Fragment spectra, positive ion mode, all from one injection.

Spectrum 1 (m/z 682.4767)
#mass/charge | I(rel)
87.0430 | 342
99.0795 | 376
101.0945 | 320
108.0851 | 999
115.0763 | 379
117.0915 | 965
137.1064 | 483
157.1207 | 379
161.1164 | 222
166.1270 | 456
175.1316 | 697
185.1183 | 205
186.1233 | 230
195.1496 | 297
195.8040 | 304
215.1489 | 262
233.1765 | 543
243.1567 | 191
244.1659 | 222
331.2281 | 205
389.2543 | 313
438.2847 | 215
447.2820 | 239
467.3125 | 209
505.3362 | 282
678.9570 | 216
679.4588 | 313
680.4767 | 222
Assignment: Small ions: 137.1064 C8H13N2+, 117.0915 C6H13O2+. tR 9.4 min.

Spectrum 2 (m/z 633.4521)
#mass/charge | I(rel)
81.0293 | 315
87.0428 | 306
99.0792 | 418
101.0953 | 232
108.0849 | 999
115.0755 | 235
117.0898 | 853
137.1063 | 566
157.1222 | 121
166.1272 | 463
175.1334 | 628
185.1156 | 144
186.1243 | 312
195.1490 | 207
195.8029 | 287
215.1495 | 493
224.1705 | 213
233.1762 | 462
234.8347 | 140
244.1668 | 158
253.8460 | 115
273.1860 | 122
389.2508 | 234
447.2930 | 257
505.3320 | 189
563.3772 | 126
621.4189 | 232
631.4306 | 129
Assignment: Small ions: 157.1222 C9H17O2+, 115.0755 C6H11O2+. tR 9.3 min.

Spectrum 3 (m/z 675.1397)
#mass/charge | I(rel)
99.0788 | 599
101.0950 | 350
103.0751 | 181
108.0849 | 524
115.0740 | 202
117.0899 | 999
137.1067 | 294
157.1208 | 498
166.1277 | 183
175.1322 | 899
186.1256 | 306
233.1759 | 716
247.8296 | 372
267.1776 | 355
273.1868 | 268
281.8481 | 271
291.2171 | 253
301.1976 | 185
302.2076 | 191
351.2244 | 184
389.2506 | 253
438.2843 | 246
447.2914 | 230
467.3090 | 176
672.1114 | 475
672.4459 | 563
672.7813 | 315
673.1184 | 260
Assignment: Small ions: 137.1067 C8H13N2+, 103.0751 C5H11O2+. tR 9.4 min.

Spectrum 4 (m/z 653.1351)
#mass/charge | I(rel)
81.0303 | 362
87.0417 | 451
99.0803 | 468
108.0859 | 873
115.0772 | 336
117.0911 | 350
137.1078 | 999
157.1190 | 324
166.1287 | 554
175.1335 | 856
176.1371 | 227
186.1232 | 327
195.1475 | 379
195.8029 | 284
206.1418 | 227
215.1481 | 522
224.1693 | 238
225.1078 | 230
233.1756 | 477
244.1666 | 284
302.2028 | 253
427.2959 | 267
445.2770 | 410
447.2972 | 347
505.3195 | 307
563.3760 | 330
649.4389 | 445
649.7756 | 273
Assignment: Small ions: 137.1078 C8H13N2+, 117.0911 C6H13O2+, 99.0803 C6H11O+. tR 9.5 min.

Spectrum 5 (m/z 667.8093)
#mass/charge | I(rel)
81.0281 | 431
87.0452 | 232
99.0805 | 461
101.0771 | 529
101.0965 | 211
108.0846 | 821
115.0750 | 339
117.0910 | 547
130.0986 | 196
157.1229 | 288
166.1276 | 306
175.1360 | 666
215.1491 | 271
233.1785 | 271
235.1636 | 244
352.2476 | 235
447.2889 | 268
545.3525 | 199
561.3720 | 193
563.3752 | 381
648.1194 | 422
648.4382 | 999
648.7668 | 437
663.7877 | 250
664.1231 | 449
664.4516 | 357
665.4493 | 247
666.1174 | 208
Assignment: Small ions: 117.0910 C6H13O2+, 115.0750 C6H11O2+, 101.0965 C6H13O+, 99.0805 C6H11O+. tR 9.4 min.

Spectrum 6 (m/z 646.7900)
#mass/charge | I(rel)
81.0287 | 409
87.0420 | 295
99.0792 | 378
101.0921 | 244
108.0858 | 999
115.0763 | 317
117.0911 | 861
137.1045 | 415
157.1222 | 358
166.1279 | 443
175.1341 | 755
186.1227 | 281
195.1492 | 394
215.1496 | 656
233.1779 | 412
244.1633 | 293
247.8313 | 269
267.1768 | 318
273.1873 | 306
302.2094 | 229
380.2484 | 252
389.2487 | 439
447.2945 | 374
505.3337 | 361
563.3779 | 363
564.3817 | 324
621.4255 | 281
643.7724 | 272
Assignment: Small ions: 157.1222 C9H17O2+, 117.0911 C6H13O2+. tR 9.4 min.

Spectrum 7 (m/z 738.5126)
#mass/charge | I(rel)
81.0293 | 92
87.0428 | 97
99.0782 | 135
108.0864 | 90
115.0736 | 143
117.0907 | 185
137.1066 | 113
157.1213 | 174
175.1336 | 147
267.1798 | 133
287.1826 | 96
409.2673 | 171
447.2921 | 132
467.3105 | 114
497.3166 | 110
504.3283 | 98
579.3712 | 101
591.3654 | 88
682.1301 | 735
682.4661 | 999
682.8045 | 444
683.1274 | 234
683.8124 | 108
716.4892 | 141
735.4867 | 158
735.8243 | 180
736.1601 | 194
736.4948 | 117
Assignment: Small ions: 137.1066 C8H13N2+, 117.0907 C6H13O2+. tR 9.5 min.

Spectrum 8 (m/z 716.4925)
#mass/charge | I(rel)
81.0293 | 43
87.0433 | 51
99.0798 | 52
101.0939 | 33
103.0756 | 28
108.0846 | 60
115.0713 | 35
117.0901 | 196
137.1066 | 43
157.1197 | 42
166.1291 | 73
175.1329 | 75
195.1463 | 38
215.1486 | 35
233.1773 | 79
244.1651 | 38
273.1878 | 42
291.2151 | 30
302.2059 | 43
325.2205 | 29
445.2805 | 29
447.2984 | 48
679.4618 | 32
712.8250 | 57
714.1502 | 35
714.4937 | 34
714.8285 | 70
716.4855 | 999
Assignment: Small ions: 137.1066 C8H13N2+, 103.0756 C5H11O2+, 87.0433 C4H7O2+. tR 9.5 min.

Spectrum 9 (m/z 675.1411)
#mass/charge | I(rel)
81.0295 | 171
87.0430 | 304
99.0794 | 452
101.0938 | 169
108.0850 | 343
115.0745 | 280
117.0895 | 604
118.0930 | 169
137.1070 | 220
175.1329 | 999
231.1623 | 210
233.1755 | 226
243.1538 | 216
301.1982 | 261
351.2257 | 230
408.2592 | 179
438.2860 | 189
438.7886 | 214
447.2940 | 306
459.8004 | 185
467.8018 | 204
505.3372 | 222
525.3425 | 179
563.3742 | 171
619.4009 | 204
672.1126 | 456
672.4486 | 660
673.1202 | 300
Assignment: Small ions: 137.1070 C8H13N2+. tR 9.4 min.

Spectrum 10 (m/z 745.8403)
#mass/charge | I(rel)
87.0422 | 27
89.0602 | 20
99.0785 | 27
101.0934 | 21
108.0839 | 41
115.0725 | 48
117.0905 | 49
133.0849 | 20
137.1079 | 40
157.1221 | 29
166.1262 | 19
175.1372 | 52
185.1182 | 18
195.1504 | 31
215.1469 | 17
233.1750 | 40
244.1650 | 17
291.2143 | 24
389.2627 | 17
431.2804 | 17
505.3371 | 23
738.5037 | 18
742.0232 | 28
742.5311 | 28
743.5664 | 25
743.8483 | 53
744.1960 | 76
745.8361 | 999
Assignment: Small ions: 157.1221 C9H17O2+, 89.0602 C4H9O2+. Often a marker: 89.0602 (polyethylene glycol unit); isomers are possible. tR 9.5 min.

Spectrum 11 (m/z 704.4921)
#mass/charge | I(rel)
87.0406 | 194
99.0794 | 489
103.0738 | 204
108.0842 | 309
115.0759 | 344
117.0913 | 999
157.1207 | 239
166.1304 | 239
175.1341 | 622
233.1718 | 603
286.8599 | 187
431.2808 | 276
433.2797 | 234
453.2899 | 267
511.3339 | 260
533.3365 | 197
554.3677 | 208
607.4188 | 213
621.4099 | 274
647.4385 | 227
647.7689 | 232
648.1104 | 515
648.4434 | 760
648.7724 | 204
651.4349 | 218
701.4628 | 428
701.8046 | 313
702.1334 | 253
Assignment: Small ions: 117.0913 C6H13O2+, 115.0759 C6H11O2+. tR 9.3 min.

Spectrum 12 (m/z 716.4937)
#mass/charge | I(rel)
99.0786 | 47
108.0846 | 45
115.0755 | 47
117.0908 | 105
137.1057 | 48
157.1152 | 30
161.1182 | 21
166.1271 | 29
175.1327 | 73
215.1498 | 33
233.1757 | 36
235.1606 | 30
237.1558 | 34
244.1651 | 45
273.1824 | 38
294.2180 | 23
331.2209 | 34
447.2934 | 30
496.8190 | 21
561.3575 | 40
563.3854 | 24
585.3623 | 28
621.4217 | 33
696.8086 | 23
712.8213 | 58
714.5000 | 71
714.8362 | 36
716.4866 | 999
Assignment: Small ions: 117.0908 C6H13O2+, 115.0755 C6H11O2+. tR 9.5 min.

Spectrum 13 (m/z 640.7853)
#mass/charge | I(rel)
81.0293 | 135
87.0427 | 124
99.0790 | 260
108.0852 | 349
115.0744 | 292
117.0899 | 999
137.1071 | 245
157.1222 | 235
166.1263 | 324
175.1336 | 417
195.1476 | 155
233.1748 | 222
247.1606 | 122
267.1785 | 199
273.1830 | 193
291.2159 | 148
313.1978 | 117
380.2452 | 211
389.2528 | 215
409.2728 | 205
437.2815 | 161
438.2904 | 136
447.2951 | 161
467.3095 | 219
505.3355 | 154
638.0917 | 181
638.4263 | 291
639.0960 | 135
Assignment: Small ions: 157.1222 C9H17O2+, 137.1071 C8H13N2+. tR 9.3 min.

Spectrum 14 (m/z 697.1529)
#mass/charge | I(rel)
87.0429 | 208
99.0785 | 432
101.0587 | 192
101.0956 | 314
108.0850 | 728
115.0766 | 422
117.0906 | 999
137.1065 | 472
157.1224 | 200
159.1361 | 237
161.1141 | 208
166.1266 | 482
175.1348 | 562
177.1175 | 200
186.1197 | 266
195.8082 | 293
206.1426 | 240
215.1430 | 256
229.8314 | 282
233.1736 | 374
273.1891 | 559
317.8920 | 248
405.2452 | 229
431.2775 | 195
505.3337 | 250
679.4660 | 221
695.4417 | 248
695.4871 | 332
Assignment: Small ions: 157.1224 C9H17O2+, 137.1065 C8H13N2+, 117.0906 C6H13O2+. tR 9.3 min.

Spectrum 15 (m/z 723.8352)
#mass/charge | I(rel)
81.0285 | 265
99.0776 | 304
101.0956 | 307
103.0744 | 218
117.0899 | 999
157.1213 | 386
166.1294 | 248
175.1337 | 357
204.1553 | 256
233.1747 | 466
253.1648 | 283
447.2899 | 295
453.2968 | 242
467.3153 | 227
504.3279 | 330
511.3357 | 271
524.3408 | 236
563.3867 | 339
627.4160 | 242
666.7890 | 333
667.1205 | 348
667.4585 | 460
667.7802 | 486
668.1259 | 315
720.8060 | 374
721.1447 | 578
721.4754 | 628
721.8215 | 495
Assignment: Unassigned. tR 9.5 min.

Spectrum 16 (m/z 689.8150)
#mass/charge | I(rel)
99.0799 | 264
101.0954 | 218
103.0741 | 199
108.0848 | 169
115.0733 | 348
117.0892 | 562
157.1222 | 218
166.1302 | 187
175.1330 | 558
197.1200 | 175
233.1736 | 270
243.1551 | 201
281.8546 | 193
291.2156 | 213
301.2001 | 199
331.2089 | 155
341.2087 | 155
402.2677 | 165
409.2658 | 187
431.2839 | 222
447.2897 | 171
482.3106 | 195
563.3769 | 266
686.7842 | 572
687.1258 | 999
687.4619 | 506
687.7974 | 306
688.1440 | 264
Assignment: Small ions: 157.1222 C9H17O2+. tR 9.3 min.

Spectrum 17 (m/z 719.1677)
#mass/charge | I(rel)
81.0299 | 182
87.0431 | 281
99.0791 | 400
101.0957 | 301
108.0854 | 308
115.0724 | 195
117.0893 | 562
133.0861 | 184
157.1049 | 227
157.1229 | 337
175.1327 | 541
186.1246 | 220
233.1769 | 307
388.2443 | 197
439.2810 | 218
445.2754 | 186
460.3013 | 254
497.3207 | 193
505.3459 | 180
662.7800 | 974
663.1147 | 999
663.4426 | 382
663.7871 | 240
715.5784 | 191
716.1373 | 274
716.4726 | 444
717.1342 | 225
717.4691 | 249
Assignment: Small ions: 133.0861 C6H13O3+. Often a marker: 133.0861 (polyethylene glycol unit); isomers are possible. tR 9.3 min.

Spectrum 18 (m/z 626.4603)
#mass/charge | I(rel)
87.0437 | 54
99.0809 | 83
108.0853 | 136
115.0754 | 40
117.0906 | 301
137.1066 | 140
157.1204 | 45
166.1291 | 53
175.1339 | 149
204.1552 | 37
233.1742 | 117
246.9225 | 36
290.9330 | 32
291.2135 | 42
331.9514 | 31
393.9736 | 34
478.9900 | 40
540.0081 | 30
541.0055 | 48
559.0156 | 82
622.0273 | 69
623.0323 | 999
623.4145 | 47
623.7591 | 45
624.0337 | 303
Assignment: Small ions: 137.1066 C8H13N2+, 99.0809 C6H11O+, 87.0437 C4H7O2+. tR 9.4 min.

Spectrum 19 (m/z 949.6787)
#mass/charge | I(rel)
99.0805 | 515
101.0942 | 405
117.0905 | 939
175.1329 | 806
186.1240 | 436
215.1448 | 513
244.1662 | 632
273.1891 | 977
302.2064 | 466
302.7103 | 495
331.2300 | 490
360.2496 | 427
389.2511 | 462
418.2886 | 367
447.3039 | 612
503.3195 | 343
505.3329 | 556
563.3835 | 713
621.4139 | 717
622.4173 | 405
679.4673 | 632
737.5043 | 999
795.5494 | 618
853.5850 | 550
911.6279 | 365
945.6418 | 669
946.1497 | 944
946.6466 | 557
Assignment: Small ions: 99.0805 C6H11O+. tR 9.4 min.
